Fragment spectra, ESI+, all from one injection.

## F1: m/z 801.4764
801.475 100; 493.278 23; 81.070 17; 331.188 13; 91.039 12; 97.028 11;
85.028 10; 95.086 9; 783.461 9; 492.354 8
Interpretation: Ion formula probably C43H70NaO12+. Retention time: 11.6 min.

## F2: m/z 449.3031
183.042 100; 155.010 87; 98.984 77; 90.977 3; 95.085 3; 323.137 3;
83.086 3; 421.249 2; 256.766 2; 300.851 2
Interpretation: Ranked ion formulas (unconfirmed): C23H46O6P+ (score 0.75, explains 72%); C28H42NaO3+ (score 0.08, explains 72%). Top candidate: [M+H]+ of C23H45O6P. Retention time: 11.5 min.

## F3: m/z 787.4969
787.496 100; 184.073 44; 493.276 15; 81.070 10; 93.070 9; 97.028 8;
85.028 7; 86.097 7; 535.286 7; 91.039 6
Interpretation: Small ions: 97.028 C5H5O2+, 93.070 C7H9+, 81.070 C6H9+. Retention time: 11.5 min.

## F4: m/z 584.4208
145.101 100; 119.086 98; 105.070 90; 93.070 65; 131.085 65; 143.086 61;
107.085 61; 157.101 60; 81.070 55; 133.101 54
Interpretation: Small ions: 145.101 C11H13+, 119.086 C9H11+, 105.070 C8H9+. Ranked ion formulas (unconfirmed): C38H54N3O2+ (score 0.22, explains 100%). Retention time: 11.7 min.

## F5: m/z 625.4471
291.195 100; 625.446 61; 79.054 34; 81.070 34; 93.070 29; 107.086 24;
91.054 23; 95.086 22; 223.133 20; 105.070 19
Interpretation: Ion formula probably C39H61O6+. Retention time: 11.4 min.

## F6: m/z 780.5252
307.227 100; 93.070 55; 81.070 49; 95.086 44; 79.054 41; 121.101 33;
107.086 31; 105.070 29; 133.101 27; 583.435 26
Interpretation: Small ions: 95.086 C7H11+, 93.070 C7H9+, 81.070 C6H9+. Retention time: 11.7 min.

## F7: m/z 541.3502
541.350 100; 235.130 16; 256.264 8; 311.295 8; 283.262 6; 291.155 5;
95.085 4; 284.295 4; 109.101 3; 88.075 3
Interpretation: Ion formula probably C31H50NaO6+. Retention time: 11.8 min.

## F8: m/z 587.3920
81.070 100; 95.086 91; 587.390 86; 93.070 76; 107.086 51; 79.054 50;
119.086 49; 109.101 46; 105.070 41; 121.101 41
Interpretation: Small ions: 95.086 C7H11+, 93.070 C7H9+, 81.070 C6H9+. Ranked ion formulas (unconfirmed): C28H60O10P+ (score 0.23, explains 93%); C33H56NaO7+ (score 0.20, explains 93%). Retention time: 11.6 min.

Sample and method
Organisms in the study include: Homo sapiens, Solanum lycopersicum
Acquired on: Q Exactive
Preparation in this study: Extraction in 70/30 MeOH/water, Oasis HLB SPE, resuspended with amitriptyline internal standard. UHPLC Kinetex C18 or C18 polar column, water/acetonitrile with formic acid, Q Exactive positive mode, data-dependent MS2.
Extract: 70/30 methanol/water, SPE
Method: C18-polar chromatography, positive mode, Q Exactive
Group: mixture percent fecal 1_fecal 2_tomato_serum: 0_0_75_25
Material: mixture of extracts
Dataset: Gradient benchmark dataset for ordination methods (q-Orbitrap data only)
